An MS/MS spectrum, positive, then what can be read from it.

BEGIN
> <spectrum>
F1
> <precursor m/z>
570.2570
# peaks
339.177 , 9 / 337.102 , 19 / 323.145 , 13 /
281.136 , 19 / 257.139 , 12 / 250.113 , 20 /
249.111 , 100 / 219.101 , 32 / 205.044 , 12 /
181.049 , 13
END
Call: Likely formula C27H36O12 ([M+NH4]+, ion C27H40NO12+). tR 8.6 min.
Structure candidates for C27H36O12 [M+NH4]+, most likely first: Lyoniside, COc1cc(C2c3c(cc(OC)c(O)c3OC)CC(CO)C2COC2OCC(O)C(O)C2O)cc(OC)c1O, p=26%; COc1cc(C2c3c(cc(OC)c(OC4OCC(O)C(O)C4O)c3OC)CC(CO)C2CO)cc(OC)c1O, p=4%; other, p=70%

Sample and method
Study organism: Colostethus panamansis
Instrument: maXis
Extract: ethyl acetate
Medium: R2A broth
Setting: dorsal skin
Study: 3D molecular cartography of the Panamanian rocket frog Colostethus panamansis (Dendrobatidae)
